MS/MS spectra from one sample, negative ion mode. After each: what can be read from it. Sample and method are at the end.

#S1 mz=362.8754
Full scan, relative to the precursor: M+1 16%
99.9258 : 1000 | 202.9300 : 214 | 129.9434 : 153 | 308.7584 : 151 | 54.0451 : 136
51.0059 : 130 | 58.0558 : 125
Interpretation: Likely inorganic or metal-containing ion. Estimated probability 0.65. Retention 14.2 min. CE 40.

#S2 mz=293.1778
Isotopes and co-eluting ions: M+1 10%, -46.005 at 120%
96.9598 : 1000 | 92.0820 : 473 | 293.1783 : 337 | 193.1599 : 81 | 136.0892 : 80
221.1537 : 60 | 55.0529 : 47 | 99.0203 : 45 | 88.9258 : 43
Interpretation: Best ion formula, uncertain: C14H29O4S-. Estimated probability 0.65. Retention 14.1 min. CE 40.

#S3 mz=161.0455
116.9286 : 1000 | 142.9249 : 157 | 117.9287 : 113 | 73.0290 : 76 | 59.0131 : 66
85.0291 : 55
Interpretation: Likely inorganic or metal-containing ion. Estimated probability 0.80. The spectrum may be mixed. Retention 14.2 min. CE 40.

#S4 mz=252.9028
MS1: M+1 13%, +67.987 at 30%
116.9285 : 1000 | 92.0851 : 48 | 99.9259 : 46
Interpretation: Likely inorganic or metal-containing ion. Estimated probability 0.80. Retention 14.2 min. CE 40.

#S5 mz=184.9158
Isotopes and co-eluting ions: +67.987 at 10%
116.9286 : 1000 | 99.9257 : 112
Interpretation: Likely inorganic or metal-containing ion. Estimated probability 0.80. Retention 14.2 min. CE 40.

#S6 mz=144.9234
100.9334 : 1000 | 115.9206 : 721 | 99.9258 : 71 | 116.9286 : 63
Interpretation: Likely inorganic or metal-containing ion. Estimated probability 0.80. Retention 14.2 min. CE 40.

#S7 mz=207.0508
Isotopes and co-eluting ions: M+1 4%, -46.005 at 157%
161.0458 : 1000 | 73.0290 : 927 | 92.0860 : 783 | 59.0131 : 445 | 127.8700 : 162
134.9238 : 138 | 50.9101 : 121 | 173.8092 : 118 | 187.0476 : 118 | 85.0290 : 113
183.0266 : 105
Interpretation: Ion formula C7H11O7-; adduct and structure open. A better scan would help confirm this. Estimated probability 0.98. Retention 14.2 min. CE 40.

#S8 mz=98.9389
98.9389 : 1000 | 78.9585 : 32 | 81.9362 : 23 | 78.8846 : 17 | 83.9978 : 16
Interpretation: Likely inorganic or metal-containing ion. Estimated probability 0.65. Retention 14.2 min. CE 40.

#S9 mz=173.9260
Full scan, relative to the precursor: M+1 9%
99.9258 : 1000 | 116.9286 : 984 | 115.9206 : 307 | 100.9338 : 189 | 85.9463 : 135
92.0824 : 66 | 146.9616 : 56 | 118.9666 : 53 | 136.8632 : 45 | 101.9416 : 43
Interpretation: Likely inorganic or metal-containing ion. Estimated probability 0.80. Retention 14.2 min. CE 40.

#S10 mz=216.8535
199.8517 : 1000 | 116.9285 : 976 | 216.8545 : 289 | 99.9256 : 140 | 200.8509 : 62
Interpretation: Likely inorganic or metal-containing ion. Estimated probability 0.80. Retention 14.1 min. CE 40.

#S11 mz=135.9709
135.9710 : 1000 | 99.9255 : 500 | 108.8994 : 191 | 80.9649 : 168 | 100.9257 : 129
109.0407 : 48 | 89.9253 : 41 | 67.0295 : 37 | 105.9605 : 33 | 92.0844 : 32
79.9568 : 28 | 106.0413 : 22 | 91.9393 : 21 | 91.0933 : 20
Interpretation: Likely formula C2H3NO4S ([M-H]-, ion C2H2NO4S-). The spectrum may be mixed. Retention 14.2 min. CE 40.

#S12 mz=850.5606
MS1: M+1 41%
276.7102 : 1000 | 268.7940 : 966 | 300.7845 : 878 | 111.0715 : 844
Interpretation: Best ion formula, uncertain: C47H81NO10P-. Much of the strong signal is not assigned to this ion. Retention 14.1 min. CE 40.

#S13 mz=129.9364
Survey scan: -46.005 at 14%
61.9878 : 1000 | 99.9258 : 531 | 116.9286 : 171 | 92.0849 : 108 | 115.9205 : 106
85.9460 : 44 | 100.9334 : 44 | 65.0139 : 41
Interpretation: Likely inorganic or metal-containing ion. Estimated probability 0.80. Retention 14.2 min. CE 40.

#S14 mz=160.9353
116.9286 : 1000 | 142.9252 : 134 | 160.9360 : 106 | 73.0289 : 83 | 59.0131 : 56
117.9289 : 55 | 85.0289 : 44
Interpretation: Likely inorganic or metal-containing ion. Estimated probability 0.80. Retention 14.2 min. CE 40.

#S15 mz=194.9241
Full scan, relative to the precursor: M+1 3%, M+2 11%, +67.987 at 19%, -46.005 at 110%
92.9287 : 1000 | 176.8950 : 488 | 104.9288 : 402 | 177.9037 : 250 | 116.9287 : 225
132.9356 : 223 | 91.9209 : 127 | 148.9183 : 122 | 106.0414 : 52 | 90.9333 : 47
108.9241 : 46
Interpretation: Likely inorganic or metal-containing ion. Estimated probability 0.80. Retention 14.2 min. CE 40.

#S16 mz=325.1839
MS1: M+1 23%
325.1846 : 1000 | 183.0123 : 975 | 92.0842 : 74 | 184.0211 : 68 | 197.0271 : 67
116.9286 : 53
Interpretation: Main product ions: 197.0271 C9H9O3S-, 183.0123 C8H7O3S-. [M-H]- of C18H30O3S; a weak lead is 4-dodecan-6-ylbenzenesulfonic acid, CCCCCCC(CCCCC)c1ccc(S(=O)(=O)O)cc1 or something close to it. Class: Benzene and substituted derivatives. Estimated probability 0.52. Retention 14.1 min. CE 40.
Structure candidates for C18H30O3S [M-H]-, most likely first: 4-dodecan-3-ylbenzenesulfonic acid, CCCCCCCCCC(CC)c1ccc(S(=O)(=O)O)cc1 0.30 | 4-dodecan-2-ylbenzenesulfonic acid, CCCCCCCCCCC(C)c1ccc(S(=O)(=O)O)cc1 0.09 | 4-dodecan-6-ylbenzenesulfonic acid, CCCCCCC(CCCCC)c1ccc(S(=O)(=O)O)cc1 0.03 | 4-(4,6,8-trimethylnonan-3-yl)benzenesulfonic acid, CCC(c1ccc(S(=O)(=O)O)cc1)C(C)CC(C)CC(C)C 0.03 | not listed 0.55

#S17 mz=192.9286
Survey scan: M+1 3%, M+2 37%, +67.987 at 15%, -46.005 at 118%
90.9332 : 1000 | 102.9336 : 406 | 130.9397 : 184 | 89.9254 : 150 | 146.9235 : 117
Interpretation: Likely inorganic or metal-containing ion. Estimated probability 0.80. Retention 14.1 min. CE 40.

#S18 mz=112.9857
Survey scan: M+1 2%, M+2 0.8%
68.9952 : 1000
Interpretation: Likely Trifluoroacetic acid, O=C(O)C(F)(F)F (C2HF3O2, [M-H]-). Class: Carboxylic acids and derivatives. Estimated probability 0.81. Retention 14.1 min. CE 40.
Structure candidates for C2HF3O2 [M-H]-, most likely first: Trifluoroacetic acid, O=C(O)C(F)(F)F 0.81 | not listed 0.19

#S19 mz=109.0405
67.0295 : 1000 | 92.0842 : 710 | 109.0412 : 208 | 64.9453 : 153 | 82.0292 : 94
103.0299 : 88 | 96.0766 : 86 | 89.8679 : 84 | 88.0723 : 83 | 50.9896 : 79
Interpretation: Likely formula C5H6N2O ([M-H]-, ion C5H5N2O-). A better scan would help confirm this. Estimated probability 0.77. Retention 14.2 min. CE 40.

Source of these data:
Species: Canis lupus familiaris
MS platform: Thermo Q Exactive Orbitrap
Material: serum
This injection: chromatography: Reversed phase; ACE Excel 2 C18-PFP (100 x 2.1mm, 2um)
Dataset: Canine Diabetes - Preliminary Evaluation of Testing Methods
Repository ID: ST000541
